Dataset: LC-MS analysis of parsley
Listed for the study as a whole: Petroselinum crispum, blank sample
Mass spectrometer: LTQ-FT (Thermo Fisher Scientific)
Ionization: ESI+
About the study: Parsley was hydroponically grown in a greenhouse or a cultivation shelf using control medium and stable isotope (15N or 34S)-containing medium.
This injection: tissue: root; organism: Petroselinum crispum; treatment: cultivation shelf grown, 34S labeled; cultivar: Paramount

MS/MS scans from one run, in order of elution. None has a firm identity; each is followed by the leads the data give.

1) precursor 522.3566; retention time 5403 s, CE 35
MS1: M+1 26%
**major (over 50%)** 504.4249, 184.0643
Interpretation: Best ion formula, uncertain: C26H53NO7P+. Likely class: Glycerophospholipids. This scan alone may not settle the call.

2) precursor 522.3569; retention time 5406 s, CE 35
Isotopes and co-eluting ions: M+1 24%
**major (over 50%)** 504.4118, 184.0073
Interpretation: Best ion formula, uncertain: C26H53NO7P+. This scan alone may not settle the call.

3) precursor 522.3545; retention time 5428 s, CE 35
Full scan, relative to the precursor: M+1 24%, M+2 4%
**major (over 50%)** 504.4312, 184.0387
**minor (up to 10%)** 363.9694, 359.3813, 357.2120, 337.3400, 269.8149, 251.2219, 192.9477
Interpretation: Best ion formula, uncertain: C26H53NO7P+. This scan alone may not settle the call.

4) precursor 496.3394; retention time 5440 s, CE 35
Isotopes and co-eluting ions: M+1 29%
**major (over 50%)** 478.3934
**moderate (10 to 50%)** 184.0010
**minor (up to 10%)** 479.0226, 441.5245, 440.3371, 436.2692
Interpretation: Best ion formula, uncertain: C24H51NO7P+. Much of the strong signal is not assigned to this ion.

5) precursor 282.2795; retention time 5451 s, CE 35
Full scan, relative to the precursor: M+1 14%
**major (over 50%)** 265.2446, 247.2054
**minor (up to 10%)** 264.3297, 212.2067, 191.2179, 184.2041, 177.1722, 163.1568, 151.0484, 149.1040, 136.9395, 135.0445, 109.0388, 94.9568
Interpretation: Best ion formula, uncertain: C18H36NO+. This scan alone may not settle the call. Much of the strong signal is not assigned to this ion.

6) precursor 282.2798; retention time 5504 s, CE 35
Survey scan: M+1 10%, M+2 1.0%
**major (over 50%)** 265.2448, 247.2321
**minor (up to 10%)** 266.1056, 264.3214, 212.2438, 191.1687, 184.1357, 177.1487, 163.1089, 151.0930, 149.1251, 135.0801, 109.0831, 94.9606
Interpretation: Best ion formula, uncertain: C18H36NO+. This scan alone may not settle the call. Much of the strong signal is not assigned to this ion.

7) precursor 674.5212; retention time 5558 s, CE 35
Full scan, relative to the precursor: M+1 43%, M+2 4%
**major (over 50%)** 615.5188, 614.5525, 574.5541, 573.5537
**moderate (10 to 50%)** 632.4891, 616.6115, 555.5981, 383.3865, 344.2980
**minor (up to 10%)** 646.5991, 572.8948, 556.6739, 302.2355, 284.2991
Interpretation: Reads as inorganic or metal-containing ion.

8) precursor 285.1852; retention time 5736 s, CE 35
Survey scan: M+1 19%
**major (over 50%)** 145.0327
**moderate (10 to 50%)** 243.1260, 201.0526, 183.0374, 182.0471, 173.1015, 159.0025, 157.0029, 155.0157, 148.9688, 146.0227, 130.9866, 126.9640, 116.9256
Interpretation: Best ion formula, uncertain: C19H25O2+. This scan alone may not settle the call. Much of the strong signal is not assigned to this ion.

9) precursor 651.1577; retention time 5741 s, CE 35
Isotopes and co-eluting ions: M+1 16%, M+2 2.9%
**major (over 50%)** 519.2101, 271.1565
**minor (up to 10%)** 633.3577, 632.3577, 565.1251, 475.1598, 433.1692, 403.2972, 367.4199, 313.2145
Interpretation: The ion is C29H31O17+. This scan alone may not settle the call.

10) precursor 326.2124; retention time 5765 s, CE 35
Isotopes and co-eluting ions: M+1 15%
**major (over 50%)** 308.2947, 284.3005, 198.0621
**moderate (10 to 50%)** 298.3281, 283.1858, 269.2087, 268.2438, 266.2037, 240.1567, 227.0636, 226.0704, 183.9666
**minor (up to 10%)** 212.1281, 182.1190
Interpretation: Best ion formula, uncertain: C21H28NO2+. This scan alone may not settle the call. Much of the strong signal is not assigned to this ion.

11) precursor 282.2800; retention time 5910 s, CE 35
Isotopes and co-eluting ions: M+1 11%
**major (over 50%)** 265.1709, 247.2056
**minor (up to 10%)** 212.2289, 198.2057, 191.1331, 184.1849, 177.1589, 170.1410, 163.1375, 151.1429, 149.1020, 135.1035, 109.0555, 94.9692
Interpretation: Best ion formula, uncertain: C18H36NO+. This scan alone may not settle the call. Much of the strong signal is not assigned to this ion.

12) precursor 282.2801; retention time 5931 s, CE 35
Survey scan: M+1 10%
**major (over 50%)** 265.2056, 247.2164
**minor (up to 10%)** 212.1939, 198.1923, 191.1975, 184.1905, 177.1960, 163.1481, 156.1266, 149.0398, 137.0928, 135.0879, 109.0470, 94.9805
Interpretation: The ion is C18H36NO+. This scan alone may not settle the call. Much of the strong signal is not assigned to this ion.

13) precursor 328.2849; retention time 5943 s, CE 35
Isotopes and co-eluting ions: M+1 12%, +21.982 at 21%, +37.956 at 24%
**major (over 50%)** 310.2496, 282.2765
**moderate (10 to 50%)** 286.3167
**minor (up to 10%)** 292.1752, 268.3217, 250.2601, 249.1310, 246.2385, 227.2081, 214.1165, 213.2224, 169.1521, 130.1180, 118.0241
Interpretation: Best ion formula, uncertain: C19H38NO3+.

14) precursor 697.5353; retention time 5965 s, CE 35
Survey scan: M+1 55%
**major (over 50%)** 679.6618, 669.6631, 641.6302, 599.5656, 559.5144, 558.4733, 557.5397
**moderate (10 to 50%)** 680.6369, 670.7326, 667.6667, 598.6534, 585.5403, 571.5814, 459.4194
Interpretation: Reads as inorganic or metal-containing ion.

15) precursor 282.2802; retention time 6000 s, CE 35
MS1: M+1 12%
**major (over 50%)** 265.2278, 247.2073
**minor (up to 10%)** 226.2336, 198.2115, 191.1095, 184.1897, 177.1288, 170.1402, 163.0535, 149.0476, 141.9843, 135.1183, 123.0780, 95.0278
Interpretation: Best ion formula, uncertain: C18H36NO+. This scan alone may not settle the call. Much of the strong signal is not assigned to this ion.

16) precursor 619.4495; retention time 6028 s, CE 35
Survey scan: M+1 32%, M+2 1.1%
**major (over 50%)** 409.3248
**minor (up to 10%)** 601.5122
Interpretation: Best ion formula, uncertain: C39H59N2O4+. This scan alone may not settle the call.

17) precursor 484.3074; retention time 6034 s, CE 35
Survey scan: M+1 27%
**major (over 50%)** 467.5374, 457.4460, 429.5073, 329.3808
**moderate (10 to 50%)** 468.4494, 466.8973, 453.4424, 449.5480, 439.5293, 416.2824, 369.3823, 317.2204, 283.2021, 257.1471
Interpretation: Best ion formula, uncertain: C26H46NO5S+. This scan alone may not settle the call. Much of the strong signal is not assigned to this ion.

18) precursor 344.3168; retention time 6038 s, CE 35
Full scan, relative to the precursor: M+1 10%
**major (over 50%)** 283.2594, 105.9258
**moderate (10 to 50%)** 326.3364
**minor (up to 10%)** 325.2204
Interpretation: The ion is C20H42NO3+. This scan alone may not settle the call. Much of the strong signal is not assigned to this ion.

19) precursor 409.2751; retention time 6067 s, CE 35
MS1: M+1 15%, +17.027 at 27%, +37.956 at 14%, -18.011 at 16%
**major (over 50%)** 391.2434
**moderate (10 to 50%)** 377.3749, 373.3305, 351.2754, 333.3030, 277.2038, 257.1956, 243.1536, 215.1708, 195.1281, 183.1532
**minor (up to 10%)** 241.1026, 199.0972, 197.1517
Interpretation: Best ion formula, uncertain: C27H37O3+. This scan alone may not settle the call. Much of the strong signal is not assigned to this ion.

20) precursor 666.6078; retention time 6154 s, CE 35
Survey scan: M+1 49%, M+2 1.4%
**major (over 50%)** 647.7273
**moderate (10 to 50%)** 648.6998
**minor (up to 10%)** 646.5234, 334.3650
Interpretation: Reads as inorganic or metal-containing ion.

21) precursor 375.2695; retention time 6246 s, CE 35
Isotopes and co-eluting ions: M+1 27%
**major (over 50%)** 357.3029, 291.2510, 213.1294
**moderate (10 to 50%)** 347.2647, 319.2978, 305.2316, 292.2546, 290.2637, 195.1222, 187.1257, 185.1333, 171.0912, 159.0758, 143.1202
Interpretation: Unknown.

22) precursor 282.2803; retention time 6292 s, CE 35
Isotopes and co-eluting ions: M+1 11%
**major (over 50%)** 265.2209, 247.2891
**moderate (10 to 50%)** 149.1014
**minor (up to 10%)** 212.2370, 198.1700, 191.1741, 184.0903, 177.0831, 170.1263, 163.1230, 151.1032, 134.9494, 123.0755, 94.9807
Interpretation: Best ion formula, uncertain: C18H36NO+. This scan alone may not settle the call. Much of the strong signal is not assigned to this ion.

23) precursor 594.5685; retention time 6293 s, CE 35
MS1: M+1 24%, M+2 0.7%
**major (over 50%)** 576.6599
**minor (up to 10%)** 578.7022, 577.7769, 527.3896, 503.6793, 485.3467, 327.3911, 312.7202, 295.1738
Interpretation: Reads as inorganic or metal-containing ion.

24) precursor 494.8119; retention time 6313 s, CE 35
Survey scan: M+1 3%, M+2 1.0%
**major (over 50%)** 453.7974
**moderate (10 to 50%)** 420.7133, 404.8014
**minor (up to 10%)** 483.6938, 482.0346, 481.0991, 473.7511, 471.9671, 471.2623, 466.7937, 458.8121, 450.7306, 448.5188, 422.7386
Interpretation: Reads as inorganic or metal-containing ion.

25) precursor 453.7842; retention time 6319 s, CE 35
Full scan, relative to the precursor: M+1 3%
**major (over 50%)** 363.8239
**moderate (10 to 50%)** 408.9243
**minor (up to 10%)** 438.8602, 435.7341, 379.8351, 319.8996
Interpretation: Reads as inorganic or metal-containing ion.

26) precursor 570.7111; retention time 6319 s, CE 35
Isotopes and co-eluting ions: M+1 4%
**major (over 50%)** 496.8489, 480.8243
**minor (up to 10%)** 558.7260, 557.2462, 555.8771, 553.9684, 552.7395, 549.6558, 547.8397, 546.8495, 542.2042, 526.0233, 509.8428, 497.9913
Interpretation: Reads as inorganic or metal-containing ion.

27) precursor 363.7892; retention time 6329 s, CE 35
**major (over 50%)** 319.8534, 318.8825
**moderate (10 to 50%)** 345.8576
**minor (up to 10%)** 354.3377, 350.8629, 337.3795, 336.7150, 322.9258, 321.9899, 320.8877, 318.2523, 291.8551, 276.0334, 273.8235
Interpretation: Reads as inorganic or metal-containing ion.

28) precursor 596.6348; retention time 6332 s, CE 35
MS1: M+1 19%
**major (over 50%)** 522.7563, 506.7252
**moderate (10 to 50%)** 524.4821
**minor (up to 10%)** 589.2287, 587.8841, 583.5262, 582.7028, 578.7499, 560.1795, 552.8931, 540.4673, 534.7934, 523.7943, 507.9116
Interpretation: Reads as inorganic or metal-containing ion.

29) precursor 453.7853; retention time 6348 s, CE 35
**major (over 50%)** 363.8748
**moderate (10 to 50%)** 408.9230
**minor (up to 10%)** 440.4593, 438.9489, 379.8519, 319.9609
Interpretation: Reads as inorganic or metal-containing ion.
